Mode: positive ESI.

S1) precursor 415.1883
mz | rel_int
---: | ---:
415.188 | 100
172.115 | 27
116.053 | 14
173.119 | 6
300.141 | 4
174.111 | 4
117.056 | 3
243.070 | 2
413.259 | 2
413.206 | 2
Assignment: C18H36N2NaOS3+; most likely C18H36N2OS3 as [M+Na]+. No structure assigned. Another ion of the same compound would help confirm this. RT = 9.0 min.
Annotated peaks: 116.053 = C5H10NS+; 172.115 = C9H18NS+; 300.141 = C13H27NNaOS2+; 415.188 = C18H36N2NaOS3+ (precursor)

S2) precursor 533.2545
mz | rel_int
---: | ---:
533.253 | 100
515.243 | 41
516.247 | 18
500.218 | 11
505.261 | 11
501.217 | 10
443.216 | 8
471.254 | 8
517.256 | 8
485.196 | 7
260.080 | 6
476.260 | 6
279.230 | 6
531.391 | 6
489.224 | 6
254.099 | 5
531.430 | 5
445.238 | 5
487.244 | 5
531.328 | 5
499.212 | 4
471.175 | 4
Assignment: Tentative composition C33H33N4O3+. RT = 8.7 min.
Annotated peaks: 445.238 = C30H29N4+ loss of C3H4O3; 471.254 = C32H31N4+ loss of CH2O3; 476.260 = C31H32N4O+•; 485.196 = C31H25N4O2+ loss of C2H8O; 499.212 = C32H27N4O2+ loss of CH6O; 500.218 = C32H28N4O2+•; 505.261 = C32H33N4O2+ loss of CO; 515.243 = C33H31N4O2+ loss of H2O; 533.253 = C33H33N4O3+ (precursor)

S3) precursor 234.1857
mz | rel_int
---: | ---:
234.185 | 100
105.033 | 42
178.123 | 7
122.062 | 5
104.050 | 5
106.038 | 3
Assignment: Tentatively N,N-dibutylbenzamide, CCCCN(CCCC)C(=O)c1ccccc1 (C15H23NO, [M+H]+). RT = 4.5 min.
Annotated peaks: 104.050 = C7H6N+; 105.033 = C7H5O+; 178.123 = C11H16NO+ loss of C4H8; 234.185 = C15H24NO+ (precursor)
Possible structures for C15H23NO [M+H]+ (probability): N,N-dibutylbenzamide, CCCCN(CCCC)C(=O)c1ccccc1, p=0.51; other, p=0.49

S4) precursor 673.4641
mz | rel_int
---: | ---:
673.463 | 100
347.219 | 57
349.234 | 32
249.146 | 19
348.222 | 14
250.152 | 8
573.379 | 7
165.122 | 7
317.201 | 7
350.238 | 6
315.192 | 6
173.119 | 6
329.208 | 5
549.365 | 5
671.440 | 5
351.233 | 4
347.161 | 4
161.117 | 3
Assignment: Tentative composition C38H66NaO8+. RT = 9.4 min.
Annotated peaks: 161.117 = C8H17O3+; 249.146 = C13H22NaO3+; 315.192 = C18H28NaO3+; 329.208 = C19H30NaO3+; 349.234 = C19H34NaO4+; 351.233 = C24H31O2+; 573.379 = C32H54NaO7+; 673.463 = C38H66NaO8+ (precursor)

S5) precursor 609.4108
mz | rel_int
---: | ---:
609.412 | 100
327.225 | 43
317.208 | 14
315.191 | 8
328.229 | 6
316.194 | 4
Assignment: Tentative composition C36H58NaO6+. Another ion of the same compound would help confirm this. RT = 8.8 min

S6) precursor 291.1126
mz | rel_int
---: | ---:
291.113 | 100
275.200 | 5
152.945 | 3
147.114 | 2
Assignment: Tentative composition C15H21ClNaO2+. Another ion of the same compound would help confirm this. RT = 5.7 min

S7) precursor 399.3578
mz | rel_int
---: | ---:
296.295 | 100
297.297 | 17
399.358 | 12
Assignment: C23H47N2O3+; most likely C23H46N2O3 as [M+H]+. No structure assigned. RT = 5.0 min.
Annotated peaks: 296.295 = C19H38NO+; 399.358 = C23H47N2O3+ (precursor)
Possible structures for C23H46N2O3 [M+H]+ (probability): pendecamaine, CCCCCCCCCCCCCCCC(=O)NCCC[N+](C)(C)CC(=O)[O-], p=0.49; other, p=0.51

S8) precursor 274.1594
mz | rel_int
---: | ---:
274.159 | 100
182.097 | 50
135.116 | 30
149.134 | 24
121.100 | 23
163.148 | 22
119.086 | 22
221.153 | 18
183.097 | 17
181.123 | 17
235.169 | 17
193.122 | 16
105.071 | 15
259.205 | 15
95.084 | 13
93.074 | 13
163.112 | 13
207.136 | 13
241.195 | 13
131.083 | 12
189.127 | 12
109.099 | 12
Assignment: Ion formula C20H20N+; adduct and structure open. This scan alone may not settle the call. RT = 6.9 min

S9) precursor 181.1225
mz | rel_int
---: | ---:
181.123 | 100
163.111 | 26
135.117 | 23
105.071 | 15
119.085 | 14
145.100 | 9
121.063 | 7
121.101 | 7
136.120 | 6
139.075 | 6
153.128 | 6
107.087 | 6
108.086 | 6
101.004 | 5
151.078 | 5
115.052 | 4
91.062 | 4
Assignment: [M+H]+ of C11H16O2, probably Dihydroactinidiolide, CC1(C)CCCC2(C)OC(=O)C=C12. RT = 3.2 min.
Annotated peaks: 105.071 = C8H9+ loss of C3H8O2; 119.085 = C9H11+ loss of C2H6O2; 121.101 = C9H13+ loss of C2H4O2; 135.117 = C10H15+ loss of CH2O2; 139.075 = C8H11O2+ loss of C3H6; 145.100 = C11H13+ loss of 2 H2O; 153.128 = C10H17O+ loss of CO; 163.111 = C11H15O+ loss of H2O; 181.123 = C11H17O2+ (precursor)
Possible structures for C11H16O2 [M+H]+ (probability): Dihydroactinidiolide, CC1(C)CCCC2(C)OC(=O)C=C12, p=0.72; 3,6,6-trimethyl-4,5,7,7a-tetrahydro-1-benzofuran-2-one, CC1=C2CCC(C)(C)CC2OC1=O, p=0.06; 3,4-dimethyl-1-oxaspiro[4.5]dec-3-en-2-one, CC1=C(C)C2(CCCCC2)OC1=O, p=0.05; other, p=0.17

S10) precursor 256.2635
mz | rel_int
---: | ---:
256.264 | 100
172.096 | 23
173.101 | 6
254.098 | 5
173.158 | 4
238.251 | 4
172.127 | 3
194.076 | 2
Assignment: Tentative composition C16H34NO+. RT = 9.1 min

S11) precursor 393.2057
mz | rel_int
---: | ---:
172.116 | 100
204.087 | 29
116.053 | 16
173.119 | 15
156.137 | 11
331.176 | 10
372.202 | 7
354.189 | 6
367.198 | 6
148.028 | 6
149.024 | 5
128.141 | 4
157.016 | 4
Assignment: C18H37N2OS3+; most likely C18H36N2OS3 as [M+H]+. No structure assigned. RT = 9.0 min.
Annotated peaks: 116.053 = C5H10NS+; 156.137 = C9H18NO+; 172.116 = C9H18NS+; 204.087 = C9H18NS2+
Possible structures for C18H36N2OS3 [M+H]+ (probability): CCCCN(CCCC)C(=O)SSC(=S)N(CCCC)CCCC (in silico), p=0.19; other, p=0.81

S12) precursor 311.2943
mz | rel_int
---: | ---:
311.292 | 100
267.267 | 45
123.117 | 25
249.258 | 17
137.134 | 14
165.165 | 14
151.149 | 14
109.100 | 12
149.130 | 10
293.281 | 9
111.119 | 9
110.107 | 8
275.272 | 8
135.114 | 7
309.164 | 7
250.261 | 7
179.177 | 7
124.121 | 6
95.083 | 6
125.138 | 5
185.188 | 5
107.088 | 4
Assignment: Ion formula C20H39O2+; adduct and structure open. This scan alone may not settle the call. RT = 8.8 min

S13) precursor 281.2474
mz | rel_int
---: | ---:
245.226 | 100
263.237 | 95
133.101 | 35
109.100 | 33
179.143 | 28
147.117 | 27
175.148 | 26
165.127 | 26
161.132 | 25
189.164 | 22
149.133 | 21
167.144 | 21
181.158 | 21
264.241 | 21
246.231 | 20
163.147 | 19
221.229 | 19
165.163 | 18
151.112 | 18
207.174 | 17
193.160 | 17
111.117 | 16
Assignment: C18H33O2+; most likely C18H32O2 as [M+H]+. No structure assigned. RT = 8.1 min.
Annotated peaks: 109.100 = C8H13+; 111.117 = C8H15+; 133.101 = C10H13+; 147.117 = C11H15+; 149.133 = C11H17+; 151.112 = C10H15O+; 163.147 = C12H19+; 165.127 = C11H17O+; 165.163 = C12H21+; 179.143 = C12H19O+; 181.158 = C12H21O+; 193.160 = C13H21O+ loss of C5H12O; 207.174 = C14H23O+ loss of C4H10O; 245.226 = C18H29+ loss of 2 H2O; 263.237 = C18H31O+ loss of H2O

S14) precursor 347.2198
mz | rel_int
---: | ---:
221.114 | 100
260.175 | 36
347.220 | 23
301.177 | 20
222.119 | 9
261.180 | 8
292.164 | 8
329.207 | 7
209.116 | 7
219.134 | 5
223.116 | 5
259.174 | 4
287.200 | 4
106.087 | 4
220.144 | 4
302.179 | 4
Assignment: Mass differences fit C2H6O to 301.177. Formula candidates: C19H32NaO4+, score 0.31. RT = 6.7 min

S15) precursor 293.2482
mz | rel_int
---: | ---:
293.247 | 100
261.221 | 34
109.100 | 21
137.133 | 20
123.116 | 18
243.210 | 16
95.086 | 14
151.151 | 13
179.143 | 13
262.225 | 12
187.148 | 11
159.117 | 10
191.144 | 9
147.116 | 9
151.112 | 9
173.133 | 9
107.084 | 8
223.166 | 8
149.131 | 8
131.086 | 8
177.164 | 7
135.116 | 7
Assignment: A weak lead: FA 18:3 methyl ester, C19H32O2, [M+H]+. RT = 9.1 min.
Annotated peaks: 95.086 = C7H11+; 107.084 = C8H11+; 109.100 = C8H13+; 123.116 = C9H15+; 131.086 = C10H11+; 135.116 = C10H15+; 137.133 = C10H17+; 147.116 = C11H15+; 151.112 = C10H15O+; 159.117 = C12H15+; 177.164 = C13H21+; 179.143 = C12H19O+; 191.144 = C13H19O+; 243.210 = C18H27+ loss of CH6O2; 261.221 = C18H29O+ loss of CH4O; 293.247 = C19H33O2+ (precursor)

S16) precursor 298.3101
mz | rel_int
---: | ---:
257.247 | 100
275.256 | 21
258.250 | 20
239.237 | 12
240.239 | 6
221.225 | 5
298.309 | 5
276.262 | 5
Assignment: Tentative composition C19H40NO+. Much of the strong signal is not assigned to this ion. RT = 8.6 min

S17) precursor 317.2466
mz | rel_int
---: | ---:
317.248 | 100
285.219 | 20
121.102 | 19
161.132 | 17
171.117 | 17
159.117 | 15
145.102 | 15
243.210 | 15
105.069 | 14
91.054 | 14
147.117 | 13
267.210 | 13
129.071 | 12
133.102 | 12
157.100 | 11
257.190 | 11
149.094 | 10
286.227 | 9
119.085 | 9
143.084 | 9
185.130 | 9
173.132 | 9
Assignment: Ion formula C21H33O2+; adduct and structure open. RT = 8.9 min.
Annotated peaks: 91.054 = C7H7+; 105.069 = C8H9+; 119.085 = C9H11+; 129.071 = C10H9+; 145.102 = C11H13+; 147.117 = C11H15+; 157.100 = C12H13+; 159.117 = C12H15+; 161.132 = C12H17+; 171.117 = C13H15+; 173.132 = C13H17+; 243.210 = C18H27+ loss of C3H6O2; 257.190 = C18H25O+ loss of C3H8O; 267.210 = C20H27+ loss of CH6O2; 317.248 = C21H33O2+ (precursor)

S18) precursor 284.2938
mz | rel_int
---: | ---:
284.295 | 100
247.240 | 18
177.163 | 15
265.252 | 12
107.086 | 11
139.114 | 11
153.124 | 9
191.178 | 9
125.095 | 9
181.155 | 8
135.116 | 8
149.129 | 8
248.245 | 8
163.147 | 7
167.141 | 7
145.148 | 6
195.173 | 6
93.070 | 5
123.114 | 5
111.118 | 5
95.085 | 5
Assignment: Tentative composition C18H38NO+. This scan alone may not settle the call. RT = 8.9 min

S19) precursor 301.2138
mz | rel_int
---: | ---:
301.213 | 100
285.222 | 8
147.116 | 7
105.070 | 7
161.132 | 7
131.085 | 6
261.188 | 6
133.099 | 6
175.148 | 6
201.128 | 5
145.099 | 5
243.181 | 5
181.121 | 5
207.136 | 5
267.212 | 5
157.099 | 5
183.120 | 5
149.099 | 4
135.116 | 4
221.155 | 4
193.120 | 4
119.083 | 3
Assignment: Tentative composition C18H30NaO2+. RT = 7.4 min.
Annotated peaks: 105.070 = C8H9+; 131.085 = C10H11+; 147.116 = C11H15+; 161.132 = C12H17+; 175.148 = C13H19+; 181.121 = C9H18NaO2+; 193.120 = C10H18NaO2+; 207.136 = C11H20NaO2+ loss of C7H10; 301.213 = C18H30NaO2+ (precursor)

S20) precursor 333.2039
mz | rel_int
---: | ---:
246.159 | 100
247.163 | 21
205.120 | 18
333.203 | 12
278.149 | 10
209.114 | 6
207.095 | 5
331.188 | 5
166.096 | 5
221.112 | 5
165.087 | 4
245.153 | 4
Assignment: Tentative composition C18H30NaO4+. This scan alone may not settle the call. RT = 4.9 min.
Annotated peaks: 205.120 = C11H18NaO2+; 209.114 = C10H18NaO3+; 333.203 = C18H30NaO4+ (precursor)

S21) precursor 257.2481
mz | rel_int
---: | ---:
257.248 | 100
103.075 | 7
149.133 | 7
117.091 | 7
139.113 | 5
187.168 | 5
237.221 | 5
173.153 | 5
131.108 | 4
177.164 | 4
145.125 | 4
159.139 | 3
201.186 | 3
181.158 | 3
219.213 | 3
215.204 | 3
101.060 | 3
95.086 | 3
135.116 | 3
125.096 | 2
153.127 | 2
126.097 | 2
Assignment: Tentative composition C16H33O2+. RT = 8.7 min

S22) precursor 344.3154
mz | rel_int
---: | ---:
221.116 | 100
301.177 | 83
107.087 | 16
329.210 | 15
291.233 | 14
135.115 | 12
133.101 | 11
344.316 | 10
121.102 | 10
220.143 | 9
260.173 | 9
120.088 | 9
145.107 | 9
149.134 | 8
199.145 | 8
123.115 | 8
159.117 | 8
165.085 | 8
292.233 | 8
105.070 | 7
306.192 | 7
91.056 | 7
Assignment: Ion formula C20H42NO3+; adduct and structure open. This scan alone may not settle the call. Much of the strong signal is not assigned to this ion. RT = 6.8 min

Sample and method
Organism: Cyanobacteria
Acquired on: maXis
Study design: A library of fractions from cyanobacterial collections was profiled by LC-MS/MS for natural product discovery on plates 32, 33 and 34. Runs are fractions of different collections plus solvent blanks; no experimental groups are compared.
Title: Cyanobacteria Plate 32 33 34
